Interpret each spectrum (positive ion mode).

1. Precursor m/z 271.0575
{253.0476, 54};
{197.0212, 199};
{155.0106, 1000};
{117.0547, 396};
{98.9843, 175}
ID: Small ions: 117.0547 C5H9O3+. Formula candidates: C8H16O8P+, score 0.79; C13H12NaO5+, score 0.11. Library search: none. Observed at 8.8 min.

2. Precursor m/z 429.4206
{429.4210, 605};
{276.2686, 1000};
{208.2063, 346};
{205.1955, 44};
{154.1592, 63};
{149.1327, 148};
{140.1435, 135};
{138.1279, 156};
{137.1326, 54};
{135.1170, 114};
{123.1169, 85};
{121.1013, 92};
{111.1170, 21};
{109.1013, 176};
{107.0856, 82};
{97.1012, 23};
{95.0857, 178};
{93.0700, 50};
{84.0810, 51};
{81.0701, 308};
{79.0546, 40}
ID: [M+H]+ of C29H52N2; a weak lead is CC(C)=CCNCCCCN(CC=C(C)C)CC1C(C)=CCC2C(C)(C)CCCC12C or something close to it. Confidence 0.51. Observed at 9.2 min.
Structure candidates for C29H52N2 [M+H]+, most likely first: CC(C)=CCNCCCCN(CC=C(C)C)CC1C(C)=CCC2C(C)(C)CCCC12C: 0.19 | CC(C)=CCCC(C)=CCCC(C)=CCNCCCCNCC=C(C)CCC=C(C)C (in silico): 0.10 | other: 0.71

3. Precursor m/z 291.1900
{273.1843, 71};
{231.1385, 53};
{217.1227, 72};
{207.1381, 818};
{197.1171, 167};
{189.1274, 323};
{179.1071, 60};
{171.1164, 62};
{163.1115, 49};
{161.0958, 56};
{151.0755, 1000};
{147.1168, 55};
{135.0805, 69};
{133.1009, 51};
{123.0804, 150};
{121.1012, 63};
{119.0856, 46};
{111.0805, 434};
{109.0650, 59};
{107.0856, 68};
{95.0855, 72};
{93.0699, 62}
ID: Small ions: 171.1164 C13H15+, 147.1168 C11H15+, 111.0805 C7H11O+, 107.0856 C8H11+, 95.0855 C7H11+, 93.0699 C7H9+. No formula scored well. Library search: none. Observed at 8.4 min.

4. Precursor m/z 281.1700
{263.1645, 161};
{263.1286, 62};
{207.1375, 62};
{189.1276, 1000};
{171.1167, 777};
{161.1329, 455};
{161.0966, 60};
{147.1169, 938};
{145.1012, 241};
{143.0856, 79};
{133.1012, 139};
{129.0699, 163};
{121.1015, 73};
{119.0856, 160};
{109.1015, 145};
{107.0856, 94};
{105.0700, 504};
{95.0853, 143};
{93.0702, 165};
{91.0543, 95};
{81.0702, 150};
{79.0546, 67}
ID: Small ions: 161.1329 C12H17+, 147.1169 C11H15+, 119.0856 C9H11+, 109.1015 C8H13+, 105.0700 C8H9+, 95.0853 C7H11+, 93.0702 C7H9+, 81.0702 C6H9+. No formula scored well. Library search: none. Observed at 9.2 min.

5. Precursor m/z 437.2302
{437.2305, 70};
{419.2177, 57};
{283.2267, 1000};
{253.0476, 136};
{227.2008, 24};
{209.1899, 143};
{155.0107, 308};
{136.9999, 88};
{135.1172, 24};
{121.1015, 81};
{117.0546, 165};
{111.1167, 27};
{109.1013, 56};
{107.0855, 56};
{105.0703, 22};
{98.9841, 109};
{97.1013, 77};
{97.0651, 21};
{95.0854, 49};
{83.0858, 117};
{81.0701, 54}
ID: Tentative composition C20H38O8P+. Confidence 0.55. Observed at 8.8 min.

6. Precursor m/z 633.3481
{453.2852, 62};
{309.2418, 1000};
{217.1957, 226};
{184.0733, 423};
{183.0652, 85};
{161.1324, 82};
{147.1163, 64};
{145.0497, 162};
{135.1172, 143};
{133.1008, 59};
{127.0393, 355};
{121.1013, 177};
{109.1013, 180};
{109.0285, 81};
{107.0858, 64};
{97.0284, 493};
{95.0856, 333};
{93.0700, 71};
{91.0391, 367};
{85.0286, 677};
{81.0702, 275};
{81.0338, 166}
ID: Mass differences fit C12H20O10 to 309.2418. Small ions: 127.0393 C6H7O3+, 109.1013 C8H13+, 97.0284 C5H5O2+, 95.0856 C7H11+, 91.0391 C3H7O3+, 85.0286 C4H5O2+, 81.0702 C6H9+, 81.0338 C5H5O+. Formula candidates: C31H53O13+, score 0.80. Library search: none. Observed at 9.3 min.

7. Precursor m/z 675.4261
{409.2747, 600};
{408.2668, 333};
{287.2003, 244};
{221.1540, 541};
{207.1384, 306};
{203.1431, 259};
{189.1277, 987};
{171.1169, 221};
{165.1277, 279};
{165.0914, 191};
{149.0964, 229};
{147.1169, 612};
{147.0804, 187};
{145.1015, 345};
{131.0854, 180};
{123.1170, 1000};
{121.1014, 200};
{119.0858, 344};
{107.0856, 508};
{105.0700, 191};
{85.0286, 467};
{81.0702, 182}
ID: Small ions: 171.1169 C13H15+, 165.1277 C11H17O+, 149.0964 C10H13O+, 147.1169 C11H15+, 123.1170 C9H15+, 119.0858 C9H11+, 107.0856 C8H11+, 85.0286 C4H5O2+. Formula candidates: C42H59O7+, score 0.63. Top candidate: [M+H]+ of C42H58O7. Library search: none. Observed at 9.0 min.

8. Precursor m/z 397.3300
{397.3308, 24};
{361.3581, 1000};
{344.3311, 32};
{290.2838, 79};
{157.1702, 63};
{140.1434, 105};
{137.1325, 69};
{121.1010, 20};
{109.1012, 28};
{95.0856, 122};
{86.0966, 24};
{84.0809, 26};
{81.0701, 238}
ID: Small ions: 157.1702 C9H21N2+, 140.1434 C9H18N+, 137.1325 C10H17+, 95.0856 C7H11+, 81.0701 C6H9+. No formula scored well. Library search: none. Observed at 8.4 min.

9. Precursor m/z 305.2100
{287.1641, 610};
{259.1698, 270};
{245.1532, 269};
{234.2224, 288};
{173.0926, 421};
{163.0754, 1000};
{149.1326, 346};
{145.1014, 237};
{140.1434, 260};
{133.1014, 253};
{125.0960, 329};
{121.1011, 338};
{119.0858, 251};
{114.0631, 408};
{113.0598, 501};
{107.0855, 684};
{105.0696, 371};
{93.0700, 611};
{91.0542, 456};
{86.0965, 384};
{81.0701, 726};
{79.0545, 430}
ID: Small ions: 113.0598 C6H9O2+, 107.0855 C8H11+, 105.0696 C8H9+, 93.0700 C7H9+, 91.0542 C7H7+, 86.0965 C5H12N+, 81.0701 C6H9+, 79.0545 C6H7+. No formula scored well. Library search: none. Observed at 8.6 min.

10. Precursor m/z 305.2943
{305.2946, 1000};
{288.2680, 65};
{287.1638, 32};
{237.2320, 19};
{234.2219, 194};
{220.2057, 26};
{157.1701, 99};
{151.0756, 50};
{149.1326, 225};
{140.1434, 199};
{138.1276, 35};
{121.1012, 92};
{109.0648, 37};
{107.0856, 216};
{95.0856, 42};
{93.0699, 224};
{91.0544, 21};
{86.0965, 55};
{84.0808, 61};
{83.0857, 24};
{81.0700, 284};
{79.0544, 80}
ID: Mass differences fit NH3 to 288.2680. Formula candidates: C20H37N2+, score 0.76. Top candidate: [M+H]+ of C20H36N2. Assuming C20H37N2+: fragment formulas: 234.2219 C16H28N+, 149.1326 C11H17+, 140.1434 C9H18N+, 107.0856 C8H11+, 93.0699 C7H9+, 81.0700 C6H9+. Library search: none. Observed at 8.3 min.

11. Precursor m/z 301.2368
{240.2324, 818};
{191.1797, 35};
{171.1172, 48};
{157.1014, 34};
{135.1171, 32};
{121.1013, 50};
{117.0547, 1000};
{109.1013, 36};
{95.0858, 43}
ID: Small ions: 117.0547 C5H9O3+. No formula scored well. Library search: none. Observed at 8.8 min.

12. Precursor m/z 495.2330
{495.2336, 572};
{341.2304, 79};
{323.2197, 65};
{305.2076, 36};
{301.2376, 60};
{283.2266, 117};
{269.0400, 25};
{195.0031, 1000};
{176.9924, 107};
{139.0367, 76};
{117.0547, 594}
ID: A weak lead: LPG 14:0;O, C20H41O10P, [M+Na]+. Confidence 0.76. Observed at 8.8 min.

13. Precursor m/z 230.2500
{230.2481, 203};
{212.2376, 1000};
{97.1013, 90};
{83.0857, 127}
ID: C14H32NO+; most likely C14H31NO as [M+H]+. No structure assigned. Confidence 0.76. Observed at 9.1 min.
Structure candidates for C14H31NO [M+H]+, most likely first: 12-(dimethylamino)dodecan-6-ol, CCCCCC(O)CCCCCCN(C)C: 0.09 | other: 0.91

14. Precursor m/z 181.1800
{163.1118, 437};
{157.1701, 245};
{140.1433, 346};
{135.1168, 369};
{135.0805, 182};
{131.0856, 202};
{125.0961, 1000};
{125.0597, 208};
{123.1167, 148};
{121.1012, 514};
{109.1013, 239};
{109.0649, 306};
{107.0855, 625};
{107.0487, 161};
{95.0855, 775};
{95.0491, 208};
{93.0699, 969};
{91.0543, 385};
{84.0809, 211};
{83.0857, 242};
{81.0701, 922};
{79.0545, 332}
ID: No formula scored well. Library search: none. Observed at 8.3 min.

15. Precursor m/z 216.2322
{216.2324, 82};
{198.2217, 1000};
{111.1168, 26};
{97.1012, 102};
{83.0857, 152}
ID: Mass differences fit H2O to 198.2217. Fragments: 198.2217 C13H28N+, 97.1012 C7H13+, 83.0857 C6H11+. A weak lead: SPB 13:0;O, C13H29NO, [M+H]+. Confidence 0.59. Observed at 8.6 min.

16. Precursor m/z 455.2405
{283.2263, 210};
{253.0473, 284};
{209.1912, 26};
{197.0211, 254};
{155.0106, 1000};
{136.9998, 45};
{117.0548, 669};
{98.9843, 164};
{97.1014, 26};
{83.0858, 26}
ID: Likely the lipid LPG 14:1 (C20H39O9P, [M+H]+). Confidence 0.83. Observed at 8.8 min.

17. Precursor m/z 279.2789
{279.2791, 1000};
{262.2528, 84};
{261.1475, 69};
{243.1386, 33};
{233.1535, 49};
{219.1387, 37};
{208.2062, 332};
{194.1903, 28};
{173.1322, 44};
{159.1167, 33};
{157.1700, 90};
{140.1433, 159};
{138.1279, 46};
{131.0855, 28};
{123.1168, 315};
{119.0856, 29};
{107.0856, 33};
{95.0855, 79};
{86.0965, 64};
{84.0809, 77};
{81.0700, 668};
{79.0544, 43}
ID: Mass differences fit NH3 to 262.2528. Formula candidates: C18H35N2+, score 0.82. Top candidate: [M+H]+ of C18H34N2. Assuming C18H35N2+: fragment formulas: 262.2528 C18H32N+, 208.2062 C14H26N+, 157.1700 C9H21N2+, 140.1433 C9H18N+, 123.1168 C9H15+, 81.0700 C6H9+. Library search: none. Observed at 8.3 min.

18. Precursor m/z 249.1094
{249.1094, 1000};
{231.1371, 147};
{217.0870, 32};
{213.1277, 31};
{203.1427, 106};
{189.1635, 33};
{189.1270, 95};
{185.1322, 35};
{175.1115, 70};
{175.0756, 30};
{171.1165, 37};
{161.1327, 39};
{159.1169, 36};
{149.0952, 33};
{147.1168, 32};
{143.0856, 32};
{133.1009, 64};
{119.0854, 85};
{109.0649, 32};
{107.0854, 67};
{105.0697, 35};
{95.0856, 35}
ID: C12H18NaO4+; most likely C12H18O4 as [M+Na]+. No structure assigned. This ion alone may not settle the call. Confidence 0.91. Observed at 8.6 min.

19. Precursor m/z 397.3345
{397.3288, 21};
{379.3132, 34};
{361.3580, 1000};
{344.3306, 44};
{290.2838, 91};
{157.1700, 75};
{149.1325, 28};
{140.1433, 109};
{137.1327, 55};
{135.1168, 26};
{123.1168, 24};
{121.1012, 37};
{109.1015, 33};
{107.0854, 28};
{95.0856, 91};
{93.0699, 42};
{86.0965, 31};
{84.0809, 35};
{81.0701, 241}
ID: Mass differences fit HCl to 361.3580. Small ions: 157.1700 C9H21N2+, 140.1433 C9H18N+, 137.1327 C10H17+, 95.0856 C7H11+, 81.0701 C6H9+. No formula scored well. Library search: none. Observed at 8.6 min.

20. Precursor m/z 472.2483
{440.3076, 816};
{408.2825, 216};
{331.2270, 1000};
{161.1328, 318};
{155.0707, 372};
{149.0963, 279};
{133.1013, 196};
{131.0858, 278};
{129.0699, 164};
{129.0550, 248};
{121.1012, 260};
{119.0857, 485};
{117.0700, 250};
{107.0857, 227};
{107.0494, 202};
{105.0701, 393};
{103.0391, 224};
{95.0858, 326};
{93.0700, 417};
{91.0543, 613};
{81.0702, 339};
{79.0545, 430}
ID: Small ions: 155.0707 C8H11O3+, 119.0857 C9H11+, 105.0701 C8H9+, 95.0858 C7H11+, 93.0700 C7H9+, 91.0543 C7H7+, 81.0702 C6H9+, 79.0545 C6H7+. No formula scored well. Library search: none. Observed at 9.2 min.

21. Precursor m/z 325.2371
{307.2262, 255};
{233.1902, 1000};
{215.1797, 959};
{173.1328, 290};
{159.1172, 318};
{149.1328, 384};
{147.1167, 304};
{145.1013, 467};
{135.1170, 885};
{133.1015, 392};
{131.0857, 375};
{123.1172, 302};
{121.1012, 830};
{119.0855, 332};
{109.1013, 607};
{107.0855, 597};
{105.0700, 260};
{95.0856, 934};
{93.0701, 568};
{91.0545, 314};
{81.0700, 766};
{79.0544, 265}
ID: Mass differences fit H2O to 307.2262. Likely the lipid MG 16:3 (C19H32O4, [M+H]+). Confidence 0.87. Observed at 8.9 min.

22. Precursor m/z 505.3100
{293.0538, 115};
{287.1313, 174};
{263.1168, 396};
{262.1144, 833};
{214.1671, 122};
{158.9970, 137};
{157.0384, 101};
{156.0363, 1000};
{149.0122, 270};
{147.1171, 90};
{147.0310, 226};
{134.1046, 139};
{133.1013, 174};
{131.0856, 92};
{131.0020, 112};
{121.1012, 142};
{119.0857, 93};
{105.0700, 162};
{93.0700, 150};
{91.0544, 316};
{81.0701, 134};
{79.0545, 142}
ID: Small ions: 147.1171 C11H15+, 131.0856 C10H11+, 119.0857 C9H11+, 105.0700 C8H9+, 93.0700 C7H9+, 91.0544 C7H7+, 81.0701 C6H9+, 79.0545 C6H7+. No formula scored well. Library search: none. Observed at 9.2 min.

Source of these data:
Source given for the study: environmental samples
Instrument: Q Exactive
Method: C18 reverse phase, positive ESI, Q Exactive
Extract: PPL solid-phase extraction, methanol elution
Latitude and longitude as deposited: 34.85 N, 121.58 W
Material: seawater dissolved organic matter
Project: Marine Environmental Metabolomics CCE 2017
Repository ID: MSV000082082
